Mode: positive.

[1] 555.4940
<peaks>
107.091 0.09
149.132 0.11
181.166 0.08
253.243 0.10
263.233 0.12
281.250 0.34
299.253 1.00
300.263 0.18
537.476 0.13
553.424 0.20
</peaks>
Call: The ion is C34H67O5+. This scan alone may not settle the call. Much of the strong signal is not assigned to this ion. RT 9.4 min.

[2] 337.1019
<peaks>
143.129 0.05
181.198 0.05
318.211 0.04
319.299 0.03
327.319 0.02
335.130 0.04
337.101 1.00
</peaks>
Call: Best ion formula, uncertain: C18H18NaO5+. This ion alone may not settle the call. RT 9.5 min.

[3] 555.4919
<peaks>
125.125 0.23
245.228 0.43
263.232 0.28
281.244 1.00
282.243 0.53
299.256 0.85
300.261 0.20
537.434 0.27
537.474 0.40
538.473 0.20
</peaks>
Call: Best ion formula, uncertain: C34H67O5+. This scan alone may not settle the call. Much of the strong signal is not assigned to this ion. RT 9.5 min.

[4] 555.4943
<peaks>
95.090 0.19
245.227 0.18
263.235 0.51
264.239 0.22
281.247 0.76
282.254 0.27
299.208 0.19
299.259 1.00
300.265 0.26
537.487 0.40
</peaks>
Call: Best ion formula, uncertain: C34H67O5+. RT 9.5 min.
Annotated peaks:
- 537.487 = C34H65O4+ loss of H2O
- 299.259 = C18H35O3+
- 281.247 = C18H33O2+
- 263.235 = C18H31O+
- 245.227 = C18H29+

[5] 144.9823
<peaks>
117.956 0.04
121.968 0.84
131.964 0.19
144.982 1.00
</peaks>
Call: Best ion formula, uncertain: C5H2N2NaS+. This scan alone may not settle the call. RT 9.6 min.

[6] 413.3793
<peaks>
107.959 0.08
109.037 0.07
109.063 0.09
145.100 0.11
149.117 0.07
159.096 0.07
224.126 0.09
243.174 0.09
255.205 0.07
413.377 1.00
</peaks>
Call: Best ion formula, uncertain: C29H49O+. This scan alone may not settle the call. RT 9.9 min.

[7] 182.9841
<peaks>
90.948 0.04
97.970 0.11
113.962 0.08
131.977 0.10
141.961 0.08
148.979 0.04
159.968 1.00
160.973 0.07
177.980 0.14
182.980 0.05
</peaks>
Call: Reads as inorganic or metal-containing ion. RT 10.0 min.

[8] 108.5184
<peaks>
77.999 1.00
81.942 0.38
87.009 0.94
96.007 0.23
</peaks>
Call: Reads as inorganic or metal-containing ion. This scan alone may not settle the call. RT 10.0 min.

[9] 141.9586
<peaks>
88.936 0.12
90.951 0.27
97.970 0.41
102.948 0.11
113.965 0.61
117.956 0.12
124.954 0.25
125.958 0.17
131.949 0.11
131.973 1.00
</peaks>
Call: Reads as inorganic or metal-containing ion. RT 10.0 min.

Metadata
Organism: Homo sapiens
Instrument: maXis
Preparation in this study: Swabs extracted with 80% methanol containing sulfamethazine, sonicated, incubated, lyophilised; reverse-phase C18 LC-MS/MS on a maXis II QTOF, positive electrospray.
Treatment: decomposition of donor body outdoors
Extract: 80% methanol
Clinical group: deceased
Method: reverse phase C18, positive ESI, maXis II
Material: skin swab
Dataset: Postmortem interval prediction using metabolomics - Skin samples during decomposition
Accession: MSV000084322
